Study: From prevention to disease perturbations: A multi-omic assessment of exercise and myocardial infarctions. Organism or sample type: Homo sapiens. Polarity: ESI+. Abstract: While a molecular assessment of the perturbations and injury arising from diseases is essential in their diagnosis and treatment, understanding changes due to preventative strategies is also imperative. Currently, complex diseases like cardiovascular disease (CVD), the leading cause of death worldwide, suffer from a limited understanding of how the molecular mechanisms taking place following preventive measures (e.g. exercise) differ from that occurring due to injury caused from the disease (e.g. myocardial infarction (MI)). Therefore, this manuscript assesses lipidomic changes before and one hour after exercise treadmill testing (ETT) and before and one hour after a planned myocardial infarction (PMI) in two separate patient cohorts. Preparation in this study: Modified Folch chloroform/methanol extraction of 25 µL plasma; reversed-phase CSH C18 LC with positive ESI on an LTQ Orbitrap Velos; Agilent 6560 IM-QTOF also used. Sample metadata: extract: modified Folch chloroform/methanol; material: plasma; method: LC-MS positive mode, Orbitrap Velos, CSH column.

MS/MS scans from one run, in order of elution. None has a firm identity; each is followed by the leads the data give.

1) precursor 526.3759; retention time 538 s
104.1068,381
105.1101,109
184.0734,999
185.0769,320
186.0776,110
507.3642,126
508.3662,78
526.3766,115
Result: Best ion formula, uncertain: C26H55NO7P+. Class: Glycerophospholipids. What was isolated is the M+2 isotope of that ion.

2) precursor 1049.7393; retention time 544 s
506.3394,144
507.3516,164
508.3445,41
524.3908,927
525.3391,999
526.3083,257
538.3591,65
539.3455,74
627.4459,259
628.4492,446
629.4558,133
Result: Composition C52H109N2O14P2+; not identified further. What was isolated is the M+2 isotope of that ion.

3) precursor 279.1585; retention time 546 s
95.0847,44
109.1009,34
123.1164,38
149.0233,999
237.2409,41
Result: Ion C16H23O4+, likely [M+H]+ of C16H22O4; structure open. Class: Benzene and substituted derivatives.
Peaks:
95.0847 C7H11+ (C9H12O4 lost)
149.0233 C8H5O3+ (C8H18O lost)
Chance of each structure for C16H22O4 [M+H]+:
Dibutyl phthalate, CCCCOC(=O)c1ccccc1C(=O)OCCCC, p=0.30
Diisobutyl phthalate, CC(C)COC(=O)c1ccccc1C(=O)OCC(C)C, p=0.07
MEHP, CCCCC(CC)COC(=O)c1ccccc1C(=O)O, p=0.05
something else, p=0.58

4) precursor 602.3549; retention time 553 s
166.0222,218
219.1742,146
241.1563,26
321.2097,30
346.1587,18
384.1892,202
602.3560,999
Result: Likely Cn1c(=O)n(Cc2cc(C(C)(C)C)c(O)c(C(C)(C)C)c2)c(=O)n(Cc2cc(C(C)(C)C)c(O)c(C(C)(C)C)c2)c1=O (C34H49N3O5, [M+Na]+). Class: Benzene and substituted derivatives.
Peaks:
166.0222 C4H5N3NaO3+
219.1742 C15H23O+ (piece *Cc1cc(C(C)(C)C)c(O)c(C(C)(C)C)c1)
241.1563 C15H22NaO+
321.2097 C22H27NO+•
384.1892 C19H27N3NaO4+
602.3560 C34H49N3NaO5+ (precursor)
Chance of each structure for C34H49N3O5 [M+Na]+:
Cn1c(=O)n(Cc2cc(C(C)(C)C)c(O)c(C(C)(C)C)c2)c(=O)n(Cc2cc(C(C)(C)C)c(O)c(C(C)(C)C)c2)c1=O, p=0.77
something else, p=0.23

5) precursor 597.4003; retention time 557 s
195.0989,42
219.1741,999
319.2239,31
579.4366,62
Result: Likely Cn1c(=O)n(Cc2cc(C(C)(C)C)c(O)c(C(C)(C)C)c2)c(=O)n(Cc2cc(C(C)(C)C)c(O)c(C(C)(C)C)c2)c1=O (C34H49N3O5, [M+NH4]+). Class: Benzene and substituted derivatives. Another ion of the same compound would help confirm this.
Peaks:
219.1741 C15H23O+ (piece *Cc1cc(C(C)(C)C)c(O)c(C(C)(C)C)c1)

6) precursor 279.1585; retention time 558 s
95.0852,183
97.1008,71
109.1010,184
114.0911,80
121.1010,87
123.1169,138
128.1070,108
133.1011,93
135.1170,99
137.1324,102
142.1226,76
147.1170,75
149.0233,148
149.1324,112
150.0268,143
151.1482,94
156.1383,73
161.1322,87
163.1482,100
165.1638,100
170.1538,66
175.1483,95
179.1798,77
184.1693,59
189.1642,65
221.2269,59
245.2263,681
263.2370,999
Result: Ion C16H23O4+, likely [M+H]+ of C16H22O4; structure open. Much of the strong signal is not assigned to this ion.

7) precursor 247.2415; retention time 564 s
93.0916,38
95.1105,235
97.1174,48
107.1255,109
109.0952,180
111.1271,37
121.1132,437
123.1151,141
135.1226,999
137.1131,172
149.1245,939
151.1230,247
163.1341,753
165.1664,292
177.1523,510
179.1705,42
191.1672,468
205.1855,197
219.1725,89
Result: Best ion formula, uncertain: C18H31+. This scan alone may not settle the call. Much of the strong signal is not assigned to this ion.

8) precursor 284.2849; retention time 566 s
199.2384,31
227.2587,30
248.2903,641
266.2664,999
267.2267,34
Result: Best ion formula, uncertain: C18H36NO+. What was isolated is the M+2 isotope of that ion.

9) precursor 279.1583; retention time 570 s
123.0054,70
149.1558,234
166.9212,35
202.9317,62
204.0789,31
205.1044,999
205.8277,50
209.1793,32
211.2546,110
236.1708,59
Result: Composition C16H23O4+; not identified further. This scan alone may not settle the call. Much of the strong signal is not assigned to this ion.

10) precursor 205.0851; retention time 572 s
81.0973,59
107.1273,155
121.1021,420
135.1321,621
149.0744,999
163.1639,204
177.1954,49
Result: Composition C12H13O3+; not identified further. This scan alone may not settle the call. Much of the strong signal is not assigned to this ion.

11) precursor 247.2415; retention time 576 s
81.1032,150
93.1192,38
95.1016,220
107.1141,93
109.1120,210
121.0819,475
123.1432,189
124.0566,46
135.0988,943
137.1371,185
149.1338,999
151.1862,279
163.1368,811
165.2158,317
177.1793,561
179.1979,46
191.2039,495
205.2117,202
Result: Composition C18H31+; not identified further. This scan alone may not settle the call. Much of the strong signal is not assigned to this ion.

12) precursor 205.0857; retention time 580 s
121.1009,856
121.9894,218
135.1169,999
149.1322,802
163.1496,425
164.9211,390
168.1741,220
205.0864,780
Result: Composition C12H13O3+; not identified further. This scan alone may not settle the call.

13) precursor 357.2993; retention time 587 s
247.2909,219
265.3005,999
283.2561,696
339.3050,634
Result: Best ion formula, uncertain: C21H41O4+. This scan alone may not settle the call. Much of the strong signal is not assigned to this ion.

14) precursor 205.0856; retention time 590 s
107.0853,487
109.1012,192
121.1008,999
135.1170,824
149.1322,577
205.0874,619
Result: Composition C12H13O3+; not identified further. This scan alone may not settle the call.

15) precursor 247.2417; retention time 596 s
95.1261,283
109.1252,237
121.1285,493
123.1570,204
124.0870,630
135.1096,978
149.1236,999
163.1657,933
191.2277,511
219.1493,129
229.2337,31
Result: Best ion formula, uncertain: C18H31+. This scan alone may not settle the call. Much of the strong signal is not assigned to this ion.
